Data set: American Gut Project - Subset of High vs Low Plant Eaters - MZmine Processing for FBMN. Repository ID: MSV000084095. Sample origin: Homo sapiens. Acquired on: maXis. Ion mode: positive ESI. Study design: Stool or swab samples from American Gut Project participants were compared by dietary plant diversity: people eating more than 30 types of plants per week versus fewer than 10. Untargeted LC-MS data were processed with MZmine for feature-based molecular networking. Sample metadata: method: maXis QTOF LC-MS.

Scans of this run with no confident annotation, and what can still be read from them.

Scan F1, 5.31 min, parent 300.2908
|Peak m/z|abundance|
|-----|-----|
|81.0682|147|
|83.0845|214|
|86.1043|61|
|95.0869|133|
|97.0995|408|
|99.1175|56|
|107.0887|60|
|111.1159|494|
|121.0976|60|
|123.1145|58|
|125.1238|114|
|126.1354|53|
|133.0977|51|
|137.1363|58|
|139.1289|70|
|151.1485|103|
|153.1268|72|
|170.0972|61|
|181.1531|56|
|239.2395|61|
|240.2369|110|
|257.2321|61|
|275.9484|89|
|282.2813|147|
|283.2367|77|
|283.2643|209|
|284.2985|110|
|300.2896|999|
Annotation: Composition C18H38NO2+; not identified further.

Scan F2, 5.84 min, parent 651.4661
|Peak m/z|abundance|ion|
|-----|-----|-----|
|89.0585|44||
|133.0861|62|C6H13O3+|
|171.1380|561|C10H19O2+|
|172.1414|53||
|177.1137|23||
|199.1699|567|C12H23O2+|
|200.1728|77||
|283.2592|22||
|309.2792|999|C20H37O2+|
|310.2821|192||
|635.4727|86||
|636.4724|31||
|649.3935|22||
Annotation: C34H67O11+; most likely C34H66O11 as [M+H]+. No structure assigned.
Chance of each structure for C34H66O11 [M+H]+: CCCCCCCCCC(=O)OCCOCCOCCOCCOCCOCCOCCOCCOC(=O)CCCCCCC, p=0.19 | CCCCCCCCC=CCCCCCCCC(=O)OCCOCCOCCOCCOCCOCCOCCOCCOO (in silico), p=0.03 | CCCCCCC(O)CC=CCCCCCCCC(=O)OCCOCCOCCOCCOCCOCCOCCOCCO (in silico), p=0.03 | not listed, p=0.75

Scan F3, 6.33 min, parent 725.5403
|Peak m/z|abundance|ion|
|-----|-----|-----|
|89.0594|64|C4H9O2+|
|133.0856|102|C6H13O3+|
|171.1383|954|C10H19O2+|
|172.1422|97||
|177.1114|44|C8H17O4+|
|227.2012|913|C14H27O2+|
|228.2051|135||
|311.2951|999|C20H39O2+|
|312.2988|184||
|681.5220|29||
Annotation: Tentatively CCCCCCCCCCCCCCCCCC(=O)OCCOCCOCCOCCOCCOCCOCCOCCOCCOCCO or a related isomer (C38H76O12, [M+H]+).
Chance of each structure for C38H76O12 [M+H]+: CCCCCCCCCCCCCCCCCC(=O)OCCOCCOCCOCCOCCOCCOCCOCCOCCOCCO, p=0.66 | not listed, p=0.34

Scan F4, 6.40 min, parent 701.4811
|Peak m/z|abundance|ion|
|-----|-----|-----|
|89.0601|5|C4H9O2+|
|171.1386|21|C10H19O2+|
|172.1426|12||
|227.2007|24|C14H27O2+|
|228.2045|12||
|311.2960|96|C20H39O2+|
|312.2978|50||
|313.3000|6||
|501.3049|7|C24H46NaO9+|
|557.3657|11|C28H54NaO9+|
|698.5320|9||
|701.4812|999|precursor|
Annotation: C36H70NaO11+; most likely C36H70O11 as [M+Na]+. No structure assigned. Likely class: Fatty Acyls.
Chance of each structure for C36H70O11 [M+Na]+: CCCCCCCCCCCC(=O)OCCOCCOCCOCCOCCOCCOCCOCCOC(=O)CCCCCCC, p=0.45 | CCCCCCCCCCCC(=O)OCCOCCOCCOCCOCCOCCOCCOCCOC(=O)C(CC)CCCC, p=0.18 | not listed, p=0.37

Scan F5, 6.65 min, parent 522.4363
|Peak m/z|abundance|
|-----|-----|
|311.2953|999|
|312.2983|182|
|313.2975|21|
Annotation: Composition C28H60NO7+; not identified further. Some main peaks are unassigned, so the spectrum may be mixed.

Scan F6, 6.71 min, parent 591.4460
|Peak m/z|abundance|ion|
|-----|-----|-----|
|171.1377|852|C10H19O2+|
|172.1422|52||
|227.2009|999|C14H27O2+|
|228.2056|166||
|311.2915|27||
Annotation: Likely CCCCCCCCCCCC(=O)OCCOCCOCCOCCOCCOCCOC(=O)CCCCCCC or a close isomer (C32H62O9, [M+H]+).
Chance of each structure for C32H62O9 [M+H]+: CCCCCCCCCCCC(=O)OCCOCCOCCOCCOCCOCCOC(=O)CCCCCCC, p=0.73 | CCCCCCCCCCCC(=O)OCCOCCOCCOCCOCCOCCOC(=O)C(CC)CCCC, p=0.03 | not listed, p=0.24

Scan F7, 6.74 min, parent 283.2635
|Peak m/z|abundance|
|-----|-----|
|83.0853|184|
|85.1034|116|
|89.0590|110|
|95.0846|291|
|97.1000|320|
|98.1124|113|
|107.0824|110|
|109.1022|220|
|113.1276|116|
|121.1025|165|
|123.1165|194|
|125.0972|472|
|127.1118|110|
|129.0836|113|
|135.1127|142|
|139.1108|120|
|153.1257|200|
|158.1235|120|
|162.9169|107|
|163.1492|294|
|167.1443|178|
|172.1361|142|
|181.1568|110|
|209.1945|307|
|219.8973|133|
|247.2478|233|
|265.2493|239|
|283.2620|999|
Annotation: Composition C18H35O2+; not identified further.

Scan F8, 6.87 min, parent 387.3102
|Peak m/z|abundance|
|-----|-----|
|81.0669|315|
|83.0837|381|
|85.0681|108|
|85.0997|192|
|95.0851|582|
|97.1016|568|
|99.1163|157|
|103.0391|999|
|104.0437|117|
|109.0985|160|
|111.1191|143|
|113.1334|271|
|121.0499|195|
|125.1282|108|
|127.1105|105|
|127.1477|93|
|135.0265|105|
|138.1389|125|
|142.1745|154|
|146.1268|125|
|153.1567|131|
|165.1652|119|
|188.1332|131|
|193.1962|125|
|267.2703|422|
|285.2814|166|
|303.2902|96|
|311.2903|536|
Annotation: Best ion formula, uncertain: C22H43O5+.

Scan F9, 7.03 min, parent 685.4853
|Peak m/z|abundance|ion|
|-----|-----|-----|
|89.0585|8||
|133.0865|6||
|177.1115|6||
|199.1697|18|C12H23O2+|
|200.1723|11||
|227.2000|18|C14H27O2+|
|228.2053|12||
|311.2926|5|C20H39O2+|
|339.3267|100|C22H43O2+|
|340.3281|24||
|513.3408|8|C26H50NaO8+|
|665.5208|12||
|682.5410|9||
|683.4700|6||
|683.5453|5||
|685.4847|999|precursor|
Annotation: Tentatively CCCCCCCCCCCC(=O)OCCOCCOCCOCCOCCOCCOCCOC(=O)CCCCCCCCC or a related isomer (C36H70O10, [M+Na]+).
Chance of each structure for C36H70O10 [M+Na]+: CCCCCCCCCCCC(=O)OCCOCCOCCOCCOCCOCCOCCOC(=O)CCCCCCCCC, p=0.64 | not listed, p=0.36

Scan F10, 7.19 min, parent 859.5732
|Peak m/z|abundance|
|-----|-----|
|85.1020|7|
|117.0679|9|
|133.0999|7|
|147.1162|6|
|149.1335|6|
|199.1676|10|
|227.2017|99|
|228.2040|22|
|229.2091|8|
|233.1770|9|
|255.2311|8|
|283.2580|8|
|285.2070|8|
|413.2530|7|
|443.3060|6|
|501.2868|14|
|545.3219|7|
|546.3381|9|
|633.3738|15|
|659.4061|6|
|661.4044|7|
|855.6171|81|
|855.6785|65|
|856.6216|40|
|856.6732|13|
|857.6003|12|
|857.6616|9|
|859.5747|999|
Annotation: Fragments with one fitting formula: 147.1162 C11H15+, 85.1020 C6H13+.

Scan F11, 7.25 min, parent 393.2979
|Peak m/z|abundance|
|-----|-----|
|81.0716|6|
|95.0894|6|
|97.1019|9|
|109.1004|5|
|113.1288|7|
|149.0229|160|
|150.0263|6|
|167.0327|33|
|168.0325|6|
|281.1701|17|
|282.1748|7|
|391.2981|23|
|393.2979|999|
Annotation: Best ion formula, uncertain: C22H42NaO4+. A better scan would help confirm this.

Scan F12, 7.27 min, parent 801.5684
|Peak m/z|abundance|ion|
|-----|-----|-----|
|227.2008|155|C14H27O2+|
|228.2038|96||
|229.2051|10||
|601.3896|18|C30H58NaO10+|
|602.3930|5||
|797.6171|23||
|798.6207|20||
|801.5689|999|precursor|
Annotation: Tentatively CCCCCCCCCCCC(=O)OCCOCCOCCOCCOCCOCCOCCOCCOCCOC(=O)CCCCCCCCCCC or a related isomer (C42H82O12, [M+Na]+). Likely class: Glycerolipids.
Chance of each structure for C42H82O12 [M+Na]+: CCCCCCCCCCCC(=O)OCCOCCOCCOCCOCCOCCOCCOCCOCCOC(=O)CCCCCCCCCCC, p=0.68 | not listed, p=0.32

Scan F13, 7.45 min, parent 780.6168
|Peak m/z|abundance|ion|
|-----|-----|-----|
|89.0584|13||
|123.1173|12||
|171.1388|175|C10H19O2+|
|172.1464|23||
|199.1702|17||
|227.2008|500|C14H27O2+|
|228.2042|60||
|255.2287|34||
|283.2636|219|C18H35O2+|
|284.2693|23||
|359.2821|12||
|780.6180|999|precursor|
Annotation: Best ion formula, uncertain: C42H86NO11+.
Chance of each structure for C42H82O11 [M+NH4]+: CCCCCCCCCCCCCC(=O)OCCOCCOCCOCCOCCOCCOCCOCCOC(=O)CCCCCCCCCCC (in silico), p=0.14 | not listed, p=0.86

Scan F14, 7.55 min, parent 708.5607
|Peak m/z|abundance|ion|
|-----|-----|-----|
|199.1679|30||
|227.2007|999|C14H27O2+|
|228.2046|125||
|255.2320|22||
|708.5600|187|precursor|
Annotation: Tentatively CCCCCCCCCCCC(=O)OCCOCCOCCOCCOCCOCCOCCOC(=O)CCCCCCCCCCC or a related isomer (C38H74O10, [M+NH4]+). Likely class: Glycerolipids.
Chance of each structure for C38H74O10 [M+NH4]+: CCCCCCCCCCCC(=O)OCCOCCOCCOCCOCCOCCOCCOC(=O)CCCCCCCCCCC, p=0.67 | not listed, p=0.33

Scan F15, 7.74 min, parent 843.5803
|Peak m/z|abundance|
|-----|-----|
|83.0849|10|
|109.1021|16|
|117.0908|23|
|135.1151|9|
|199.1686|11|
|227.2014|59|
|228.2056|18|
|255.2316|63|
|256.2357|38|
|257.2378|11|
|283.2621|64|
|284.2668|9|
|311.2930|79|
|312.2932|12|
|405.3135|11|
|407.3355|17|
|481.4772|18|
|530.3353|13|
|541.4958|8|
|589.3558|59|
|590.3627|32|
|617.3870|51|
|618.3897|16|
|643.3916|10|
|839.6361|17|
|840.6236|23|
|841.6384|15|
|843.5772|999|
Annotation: Fragments with one fitting formula: 83.0849 C6H11+.

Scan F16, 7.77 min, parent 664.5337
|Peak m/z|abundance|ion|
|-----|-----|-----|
|171.1385|81|C10H19O2+|
|199.1681|123|C12H23O2+|
|200.1723|29||
|227.2005|999|C14H27O2+|
|228.2047|150||
|255.2315|148|C16H31O2+|
|256.2359|21||
|283.2642|68|C18H35O2+|
|664.5348|216|precursor|
Annotation: Tentatively CCCCCCCCCCCCCCCC(=O)OCCOCCOCCOCCOCCOCCOC(=O)CCCCCCC or a related isomer (C36H70O9, [M+NH4]+).
Chance of each structure for C36H70O9 [M+NH4]+: CCCCCCCCCCCCCCCC(=O)OCCOCCOCCOCCOCCOCCOC(=O)CCCCCCC, p=0.26 | CCCCCCCCCCCC(=O)OCCOCCOCCOCCOCCOCCOC(=O)CCCCCCCCCCC, p=0.26 | CCCCCCCCCCCCCC(=O)OCCOCCOCCOCCOCCOCCOC(=O)CCCCCCCCC (in silico), p=0.04 | not listed, p=0.44

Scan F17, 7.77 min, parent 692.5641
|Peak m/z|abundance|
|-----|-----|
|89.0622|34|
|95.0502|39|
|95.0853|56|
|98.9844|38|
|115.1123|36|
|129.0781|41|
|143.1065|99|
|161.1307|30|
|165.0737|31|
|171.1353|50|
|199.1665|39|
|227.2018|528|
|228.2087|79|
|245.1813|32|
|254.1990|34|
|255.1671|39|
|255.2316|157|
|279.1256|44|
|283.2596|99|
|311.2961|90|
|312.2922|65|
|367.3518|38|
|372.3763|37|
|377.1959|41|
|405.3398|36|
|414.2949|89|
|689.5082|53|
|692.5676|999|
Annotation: Fragments with one fitting formula: 115.1123 C7H15O+, 95.0853 C7H11+.

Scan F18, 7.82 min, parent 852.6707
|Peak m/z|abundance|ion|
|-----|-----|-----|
|171.1375|493|C10H19O2+|
|172.1420|67||
|199.1699|24||
|227.2002|238|C14H27O2+|
|228.2044|24||
|255.2314|202|C16H31O2+|
|256.2361|34||
|283.2636|214|C18H35O2+|
|284.2663|31||
|311.2938|653|C20H39O2+|
|312.2970|117||
|355.3203|15||
|443.3777|13||
|848.5881|16||
|848.7167|44||
|849.7216|38||
|850.7230|19||
|852.6751|999|precursor|
Annotation: C46H94NO12+; most likely C46H90O12 as [M+NH4]+. No structure assigned. Likely class: Glycerolipids. A better scan would help confirm this.
Chance of each structure for C46H90O12 [M+NH4]+: CCCCCCCCCCCCCCCC(=O)OCCOCCOCCOCCOCCOCCOCCOCCOCCOC(=O)CCCCCCCCCCC, p=0.39 | CCCCCCCCCCCCCC(=O)OCCOCCOCCOCCOCCOCCOCCOCCOCCOC(=O)CCCCCCCCCCCCC (in silico), p=0.05 | not listed, p=0.56

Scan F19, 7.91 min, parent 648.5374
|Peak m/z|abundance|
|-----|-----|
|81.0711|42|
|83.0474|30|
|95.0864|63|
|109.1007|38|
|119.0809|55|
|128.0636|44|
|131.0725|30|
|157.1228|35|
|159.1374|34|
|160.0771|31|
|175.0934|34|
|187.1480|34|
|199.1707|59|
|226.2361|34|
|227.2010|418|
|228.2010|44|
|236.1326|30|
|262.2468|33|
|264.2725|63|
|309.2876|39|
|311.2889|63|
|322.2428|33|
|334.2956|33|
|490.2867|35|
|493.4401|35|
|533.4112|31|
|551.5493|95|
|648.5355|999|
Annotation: Fragments with one fitting formula: 157.1228 C9H17O2+, 119.0809 C4H11N2O2+, 109.1007 C8H13+.
